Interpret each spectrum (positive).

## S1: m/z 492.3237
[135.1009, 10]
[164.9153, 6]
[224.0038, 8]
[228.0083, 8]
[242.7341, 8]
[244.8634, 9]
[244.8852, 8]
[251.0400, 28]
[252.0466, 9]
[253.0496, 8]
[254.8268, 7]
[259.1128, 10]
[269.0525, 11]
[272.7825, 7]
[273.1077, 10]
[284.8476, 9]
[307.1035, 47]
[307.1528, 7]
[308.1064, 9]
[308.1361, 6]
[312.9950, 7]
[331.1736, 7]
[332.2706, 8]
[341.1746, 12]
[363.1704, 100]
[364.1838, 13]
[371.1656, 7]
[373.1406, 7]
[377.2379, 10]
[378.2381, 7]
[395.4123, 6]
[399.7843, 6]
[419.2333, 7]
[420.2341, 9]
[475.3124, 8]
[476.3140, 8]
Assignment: Ion formula probably C28H47NO4P+. RT 494 s.
Peak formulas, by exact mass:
- 419.2333 C24H36O4P+
- 363.1704 C20H28O4P+
- 341.1746 C17H28NO4P+•
- 259.1128 C19H15O+

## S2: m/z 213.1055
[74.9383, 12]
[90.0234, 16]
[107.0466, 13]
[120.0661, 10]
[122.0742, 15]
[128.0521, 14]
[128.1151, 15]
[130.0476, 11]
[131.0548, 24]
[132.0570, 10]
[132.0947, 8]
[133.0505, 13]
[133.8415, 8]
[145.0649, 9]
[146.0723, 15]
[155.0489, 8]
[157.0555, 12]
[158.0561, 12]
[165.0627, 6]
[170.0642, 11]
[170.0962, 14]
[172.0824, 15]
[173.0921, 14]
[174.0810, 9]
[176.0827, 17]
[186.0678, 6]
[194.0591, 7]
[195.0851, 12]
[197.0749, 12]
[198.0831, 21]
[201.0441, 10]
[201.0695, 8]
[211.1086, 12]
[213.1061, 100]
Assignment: No formula scored well. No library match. RT 779 s.

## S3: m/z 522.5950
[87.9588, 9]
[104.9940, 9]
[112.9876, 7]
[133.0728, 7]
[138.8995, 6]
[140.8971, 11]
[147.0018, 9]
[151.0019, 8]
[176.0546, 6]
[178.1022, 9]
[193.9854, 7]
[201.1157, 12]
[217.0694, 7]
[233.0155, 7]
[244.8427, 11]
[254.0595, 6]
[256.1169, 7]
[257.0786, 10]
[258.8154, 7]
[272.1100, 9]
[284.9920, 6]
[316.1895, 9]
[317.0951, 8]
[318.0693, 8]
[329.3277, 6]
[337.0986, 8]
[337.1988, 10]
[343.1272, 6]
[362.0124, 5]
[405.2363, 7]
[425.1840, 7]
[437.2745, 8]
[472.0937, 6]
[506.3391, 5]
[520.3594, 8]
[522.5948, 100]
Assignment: Ion formula probably C36H76N+. A better scan would help confirm this. RT 626 s.

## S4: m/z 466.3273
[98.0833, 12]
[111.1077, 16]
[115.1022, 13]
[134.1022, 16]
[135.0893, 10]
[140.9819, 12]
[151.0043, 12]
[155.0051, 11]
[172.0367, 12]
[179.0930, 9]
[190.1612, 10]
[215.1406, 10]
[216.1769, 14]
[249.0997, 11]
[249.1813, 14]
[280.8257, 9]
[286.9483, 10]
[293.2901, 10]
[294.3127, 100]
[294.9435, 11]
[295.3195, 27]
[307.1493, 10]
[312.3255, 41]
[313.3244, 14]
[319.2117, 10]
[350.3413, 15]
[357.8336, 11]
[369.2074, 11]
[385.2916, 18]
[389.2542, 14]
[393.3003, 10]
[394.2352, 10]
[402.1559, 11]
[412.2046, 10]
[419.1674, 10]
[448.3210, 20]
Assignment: Ion formula probably C23H49NO6P+. RT 421 s.

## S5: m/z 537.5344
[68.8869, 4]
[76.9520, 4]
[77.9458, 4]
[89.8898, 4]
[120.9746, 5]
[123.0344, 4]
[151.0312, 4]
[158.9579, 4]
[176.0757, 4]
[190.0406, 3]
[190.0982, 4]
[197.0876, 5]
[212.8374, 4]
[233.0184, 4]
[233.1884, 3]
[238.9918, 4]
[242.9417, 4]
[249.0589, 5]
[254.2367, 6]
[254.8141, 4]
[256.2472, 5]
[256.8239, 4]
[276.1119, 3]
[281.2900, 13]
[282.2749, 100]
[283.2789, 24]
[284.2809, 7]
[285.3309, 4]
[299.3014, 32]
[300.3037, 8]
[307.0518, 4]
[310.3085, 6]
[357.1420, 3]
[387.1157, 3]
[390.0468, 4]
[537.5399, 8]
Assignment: Ion formula probably C34H69N2O2+. Some main peaks are unassigned, so the spectrum may be mixed. RT 740 s.

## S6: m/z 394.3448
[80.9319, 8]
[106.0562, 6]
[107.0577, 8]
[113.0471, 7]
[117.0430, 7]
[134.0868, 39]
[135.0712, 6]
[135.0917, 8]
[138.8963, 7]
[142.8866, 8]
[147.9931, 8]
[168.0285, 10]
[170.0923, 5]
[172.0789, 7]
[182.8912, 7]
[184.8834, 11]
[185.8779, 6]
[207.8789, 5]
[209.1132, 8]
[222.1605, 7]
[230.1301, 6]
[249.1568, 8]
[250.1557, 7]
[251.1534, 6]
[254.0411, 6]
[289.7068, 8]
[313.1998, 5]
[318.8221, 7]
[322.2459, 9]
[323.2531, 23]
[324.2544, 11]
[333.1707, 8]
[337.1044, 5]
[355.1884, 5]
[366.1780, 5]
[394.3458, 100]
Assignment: Ion formula probably C28H44N+. A better scan would help confirm this. RT 584 s.

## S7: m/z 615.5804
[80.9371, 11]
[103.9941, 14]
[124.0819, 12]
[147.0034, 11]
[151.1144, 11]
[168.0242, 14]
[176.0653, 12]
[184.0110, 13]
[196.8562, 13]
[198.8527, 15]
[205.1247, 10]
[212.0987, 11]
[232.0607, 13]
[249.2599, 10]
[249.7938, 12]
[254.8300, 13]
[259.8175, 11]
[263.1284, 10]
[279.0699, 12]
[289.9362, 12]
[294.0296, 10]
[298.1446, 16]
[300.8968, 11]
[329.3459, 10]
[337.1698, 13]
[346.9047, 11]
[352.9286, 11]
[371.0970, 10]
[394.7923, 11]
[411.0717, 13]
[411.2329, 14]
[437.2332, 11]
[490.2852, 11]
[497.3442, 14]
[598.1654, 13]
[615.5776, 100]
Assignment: Ion formula probably C38H76N2NaO2+. Another ion of the same compound would help confirm this. Some main peaks are unassigned, so the spectrum may be mixed. RT 631 s.

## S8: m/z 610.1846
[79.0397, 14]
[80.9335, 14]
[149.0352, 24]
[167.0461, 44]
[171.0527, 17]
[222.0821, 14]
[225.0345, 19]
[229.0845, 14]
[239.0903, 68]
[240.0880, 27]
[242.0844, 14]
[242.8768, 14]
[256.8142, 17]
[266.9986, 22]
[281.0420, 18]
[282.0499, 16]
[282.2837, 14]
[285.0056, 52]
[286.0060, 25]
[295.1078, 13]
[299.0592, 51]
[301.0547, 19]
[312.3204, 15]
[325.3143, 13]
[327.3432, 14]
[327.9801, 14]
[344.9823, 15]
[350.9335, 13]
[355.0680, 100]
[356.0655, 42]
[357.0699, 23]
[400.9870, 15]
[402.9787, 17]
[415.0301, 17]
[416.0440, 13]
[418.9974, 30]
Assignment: Reads as siloxane background ion. A better scan would help confirm this. RT 656 s.

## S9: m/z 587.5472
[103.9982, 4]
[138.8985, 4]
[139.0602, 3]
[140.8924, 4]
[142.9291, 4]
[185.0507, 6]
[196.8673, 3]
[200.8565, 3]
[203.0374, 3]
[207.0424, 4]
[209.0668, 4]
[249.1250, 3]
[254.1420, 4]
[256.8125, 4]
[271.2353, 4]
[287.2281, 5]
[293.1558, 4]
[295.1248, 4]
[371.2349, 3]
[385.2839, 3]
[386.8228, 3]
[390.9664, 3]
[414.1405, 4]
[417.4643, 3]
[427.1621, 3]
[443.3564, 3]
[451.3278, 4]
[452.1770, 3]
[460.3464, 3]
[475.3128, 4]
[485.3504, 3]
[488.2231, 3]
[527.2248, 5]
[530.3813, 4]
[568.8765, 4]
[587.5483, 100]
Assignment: The ion is C36H72N2NaO2+. Another ion of the same compound would help confirm this. RT 631 s.

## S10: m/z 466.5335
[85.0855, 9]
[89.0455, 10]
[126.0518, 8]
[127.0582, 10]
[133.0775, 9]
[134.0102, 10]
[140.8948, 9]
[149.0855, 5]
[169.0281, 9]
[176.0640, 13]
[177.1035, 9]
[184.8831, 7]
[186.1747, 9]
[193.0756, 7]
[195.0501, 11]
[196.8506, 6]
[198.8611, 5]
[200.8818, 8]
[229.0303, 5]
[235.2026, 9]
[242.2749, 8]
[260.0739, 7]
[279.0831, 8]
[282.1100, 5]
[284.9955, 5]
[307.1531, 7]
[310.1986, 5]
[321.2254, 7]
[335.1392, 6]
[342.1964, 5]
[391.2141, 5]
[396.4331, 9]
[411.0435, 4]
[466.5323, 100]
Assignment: Ion formula probably C32H68N+. A better scan would help confirm this. RT 555 s.

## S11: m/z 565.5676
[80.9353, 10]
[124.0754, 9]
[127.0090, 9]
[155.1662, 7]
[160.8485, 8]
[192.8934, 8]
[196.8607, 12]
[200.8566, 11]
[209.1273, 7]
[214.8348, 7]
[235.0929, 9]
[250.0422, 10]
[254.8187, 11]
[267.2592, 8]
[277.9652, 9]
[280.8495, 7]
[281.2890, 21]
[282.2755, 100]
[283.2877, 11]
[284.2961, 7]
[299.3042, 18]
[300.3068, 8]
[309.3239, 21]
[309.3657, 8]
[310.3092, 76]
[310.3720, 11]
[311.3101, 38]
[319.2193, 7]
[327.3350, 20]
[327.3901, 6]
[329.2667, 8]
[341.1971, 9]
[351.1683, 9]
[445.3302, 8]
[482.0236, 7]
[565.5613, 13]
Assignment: Ion formula probably C36H73N2O2+. Some main peaks are unassigned, so the spectrum may be mixed. RT 630 s.

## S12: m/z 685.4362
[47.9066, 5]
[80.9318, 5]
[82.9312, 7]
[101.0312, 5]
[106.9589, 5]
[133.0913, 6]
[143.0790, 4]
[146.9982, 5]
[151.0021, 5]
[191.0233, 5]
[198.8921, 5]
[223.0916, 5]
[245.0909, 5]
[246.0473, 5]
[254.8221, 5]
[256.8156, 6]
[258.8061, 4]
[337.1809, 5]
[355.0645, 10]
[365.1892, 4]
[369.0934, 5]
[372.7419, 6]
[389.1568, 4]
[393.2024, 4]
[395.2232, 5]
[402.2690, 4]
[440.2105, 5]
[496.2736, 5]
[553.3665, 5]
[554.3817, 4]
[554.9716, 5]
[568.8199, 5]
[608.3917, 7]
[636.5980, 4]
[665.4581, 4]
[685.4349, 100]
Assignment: The ion is C42H63NaO4P+. Another ion of the same compound would help confirm this. RT 664 s.

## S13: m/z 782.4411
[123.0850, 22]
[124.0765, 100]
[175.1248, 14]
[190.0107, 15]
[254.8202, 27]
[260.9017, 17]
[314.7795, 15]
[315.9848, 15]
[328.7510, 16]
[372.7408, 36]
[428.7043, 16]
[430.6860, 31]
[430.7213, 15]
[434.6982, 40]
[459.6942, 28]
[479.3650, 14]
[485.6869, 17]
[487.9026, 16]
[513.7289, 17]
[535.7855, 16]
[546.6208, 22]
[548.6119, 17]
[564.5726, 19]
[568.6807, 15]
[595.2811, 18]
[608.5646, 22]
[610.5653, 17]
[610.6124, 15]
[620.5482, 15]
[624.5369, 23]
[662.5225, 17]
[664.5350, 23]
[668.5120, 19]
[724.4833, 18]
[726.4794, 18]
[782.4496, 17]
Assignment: By mass alone: 124.0765 C7H10NO+. No formula scored well. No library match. RT 671 s.

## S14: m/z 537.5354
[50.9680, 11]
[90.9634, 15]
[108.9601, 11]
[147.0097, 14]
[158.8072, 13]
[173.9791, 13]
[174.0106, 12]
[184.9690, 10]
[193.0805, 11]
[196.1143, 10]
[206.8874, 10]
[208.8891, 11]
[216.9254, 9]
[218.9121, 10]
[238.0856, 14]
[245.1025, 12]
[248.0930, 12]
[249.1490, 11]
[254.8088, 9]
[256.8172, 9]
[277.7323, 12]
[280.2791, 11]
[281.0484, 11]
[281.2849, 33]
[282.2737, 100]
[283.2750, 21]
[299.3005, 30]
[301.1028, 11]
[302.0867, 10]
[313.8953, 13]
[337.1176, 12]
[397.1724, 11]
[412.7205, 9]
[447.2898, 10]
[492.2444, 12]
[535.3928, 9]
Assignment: C34H69N2O2+; most likely C34H68N2O2 as [M+H]+. No structure assigned. Some main peaks are unassigned, so the spectrum may be mixed. RT 760 s.

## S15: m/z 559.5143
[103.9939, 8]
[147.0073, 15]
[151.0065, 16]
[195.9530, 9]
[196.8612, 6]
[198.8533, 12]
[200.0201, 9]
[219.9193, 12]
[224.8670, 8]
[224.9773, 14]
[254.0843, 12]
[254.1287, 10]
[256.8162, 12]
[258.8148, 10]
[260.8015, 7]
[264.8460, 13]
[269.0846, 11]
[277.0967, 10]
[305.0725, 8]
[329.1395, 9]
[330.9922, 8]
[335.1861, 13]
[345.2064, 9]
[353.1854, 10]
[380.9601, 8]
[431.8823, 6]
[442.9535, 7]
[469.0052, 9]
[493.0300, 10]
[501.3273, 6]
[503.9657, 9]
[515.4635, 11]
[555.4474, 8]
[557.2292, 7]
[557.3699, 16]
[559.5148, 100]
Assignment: Ion formula probably C34H68N2NaO2+. Another ion of the same compound would help confirm this. RT 764 s.

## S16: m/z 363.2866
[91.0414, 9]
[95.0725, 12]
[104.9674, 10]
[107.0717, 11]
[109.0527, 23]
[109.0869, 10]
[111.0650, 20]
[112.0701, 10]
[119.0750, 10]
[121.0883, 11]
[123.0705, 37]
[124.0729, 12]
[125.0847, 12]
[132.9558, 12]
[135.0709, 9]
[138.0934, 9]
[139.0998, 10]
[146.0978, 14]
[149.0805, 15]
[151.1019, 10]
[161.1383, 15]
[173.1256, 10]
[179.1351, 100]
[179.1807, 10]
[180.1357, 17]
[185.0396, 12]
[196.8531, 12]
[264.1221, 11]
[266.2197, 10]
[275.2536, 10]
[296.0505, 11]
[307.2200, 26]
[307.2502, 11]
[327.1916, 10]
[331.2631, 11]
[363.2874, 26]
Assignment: No formula scored well. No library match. RT 473 s.

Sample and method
Study organism: Porites
Mass spectrometer: maXis
Method: maXis QTOF
Dataset: Coral Interface Metabolomics
Keywords: Coral
Accession: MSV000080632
